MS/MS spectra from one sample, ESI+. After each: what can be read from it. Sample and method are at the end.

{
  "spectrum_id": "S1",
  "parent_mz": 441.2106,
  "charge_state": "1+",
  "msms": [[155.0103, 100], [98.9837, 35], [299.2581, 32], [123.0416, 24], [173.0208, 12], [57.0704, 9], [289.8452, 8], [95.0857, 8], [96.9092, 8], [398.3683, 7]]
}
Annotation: Low-mass fragments fit 95.0857 C7H11+. Retention 353 s.

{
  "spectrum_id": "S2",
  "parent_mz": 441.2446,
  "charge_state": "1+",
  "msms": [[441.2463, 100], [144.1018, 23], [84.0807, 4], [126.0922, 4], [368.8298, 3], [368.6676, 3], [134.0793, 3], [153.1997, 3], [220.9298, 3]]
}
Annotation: Low-mass fragments fit 144.1018 C7H14NO2+, 84.0807 C5H10N+. Retention 203 s.

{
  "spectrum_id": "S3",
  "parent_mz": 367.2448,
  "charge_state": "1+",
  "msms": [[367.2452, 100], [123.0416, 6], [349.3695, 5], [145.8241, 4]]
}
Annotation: Ion formula probably C19H36NaO5+. Retention 272 s.

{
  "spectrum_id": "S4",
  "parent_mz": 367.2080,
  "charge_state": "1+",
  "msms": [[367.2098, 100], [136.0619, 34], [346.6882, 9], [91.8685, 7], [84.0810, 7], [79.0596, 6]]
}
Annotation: Low-mass fragments fit 136.0619 C5H6N5+, 84.0810 C5H10N+. Retention 162 s.

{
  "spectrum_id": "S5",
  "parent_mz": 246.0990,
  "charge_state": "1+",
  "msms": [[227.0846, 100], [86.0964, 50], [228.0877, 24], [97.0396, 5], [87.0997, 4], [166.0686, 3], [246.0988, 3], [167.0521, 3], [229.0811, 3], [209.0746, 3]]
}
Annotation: Low-mass fragments fit 97.0396 C4H5N2O+, 86.0964 C5H12N+. Retention 136 s.

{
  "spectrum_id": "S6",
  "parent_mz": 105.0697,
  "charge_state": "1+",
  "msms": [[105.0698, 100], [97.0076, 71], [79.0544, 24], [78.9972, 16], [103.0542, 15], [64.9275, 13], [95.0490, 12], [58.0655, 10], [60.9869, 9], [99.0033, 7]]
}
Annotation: Ion formula C8H9+; adduct and structure open. Retention 315 s.

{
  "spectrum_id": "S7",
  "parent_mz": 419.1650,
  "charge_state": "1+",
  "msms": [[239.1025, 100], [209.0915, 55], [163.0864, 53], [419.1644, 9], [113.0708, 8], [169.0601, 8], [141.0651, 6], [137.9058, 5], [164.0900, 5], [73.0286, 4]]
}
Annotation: Losses from the precursor: C6H12O6 to 239.1025. Low-mass fragments fit 113.0708 C5H9N2O+. Retention 35 s.

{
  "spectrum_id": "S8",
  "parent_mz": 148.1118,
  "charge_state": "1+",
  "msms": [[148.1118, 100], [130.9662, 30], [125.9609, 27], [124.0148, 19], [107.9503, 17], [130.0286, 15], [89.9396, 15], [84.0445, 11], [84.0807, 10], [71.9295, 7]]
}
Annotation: Ion formula C10H14N+; adduct and structure open. May be an in-source fragment. Some main peaks are unassigned, so the spectrum may be mixed. Retention 39 s.

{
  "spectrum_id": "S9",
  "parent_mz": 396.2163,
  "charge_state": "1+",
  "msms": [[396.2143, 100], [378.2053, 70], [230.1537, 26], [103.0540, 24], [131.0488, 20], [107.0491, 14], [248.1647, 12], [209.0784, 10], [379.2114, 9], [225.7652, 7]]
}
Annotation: C24H30NO4+; most likely C24H29NO4 as [M+H]+. No structure assigned. Retention 249 s.

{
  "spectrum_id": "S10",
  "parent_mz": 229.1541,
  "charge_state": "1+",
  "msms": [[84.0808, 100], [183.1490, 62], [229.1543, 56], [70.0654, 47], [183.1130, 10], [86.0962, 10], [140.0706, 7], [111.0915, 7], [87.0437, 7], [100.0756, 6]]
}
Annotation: C11H21N2O3+; most likely C11H20N2O3 as [M+H]+. No structure assigned. Likely class: Carboxylic acids and derivatives. Retention 35 s.

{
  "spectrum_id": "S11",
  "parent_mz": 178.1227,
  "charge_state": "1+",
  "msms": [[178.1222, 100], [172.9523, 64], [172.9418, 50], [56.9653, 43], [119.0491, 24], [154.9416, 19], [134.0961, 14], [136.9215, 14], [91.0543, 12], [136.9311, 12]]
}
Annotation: Ion formula probably C11H16NO+. Some main peaks are unassigned, so the spectrum may be mixed. Retention 46 s.

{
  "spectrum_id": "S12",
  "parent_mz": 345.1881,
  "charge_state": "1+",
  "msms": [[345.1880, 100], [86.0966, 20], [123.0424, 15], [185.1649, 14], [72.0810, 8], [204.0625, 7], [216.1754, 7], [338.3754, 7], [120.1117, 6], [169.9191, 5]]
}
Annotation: Low-mass fragments fit 86.0966 C5H12N+, 72.0810 C4H10N+. Retention 171 s.

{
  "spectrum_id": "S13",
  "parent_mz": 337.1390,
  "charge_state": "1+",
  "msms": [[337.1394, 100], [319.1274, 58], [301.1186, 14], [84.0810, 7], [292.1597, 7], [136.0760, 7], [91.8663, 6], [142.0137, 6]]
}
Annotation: Ion formula probably C16H21N2O6+. Retention 33 s.

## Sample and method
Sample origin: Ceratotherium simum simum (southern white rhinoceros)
Acquired on: Q Exactive
Sample: material: feces; sex: female; health: healthy; extract: methanol-water (1:1); setting: zoo; method: C18 reverse phase, positive ESI, Q Exactive; latitude and longitude as deposited: 32.88 N, 117.23 W
Project: SD Zoo - Rhino fecal samples 2019
Tags: Rhino, fecal
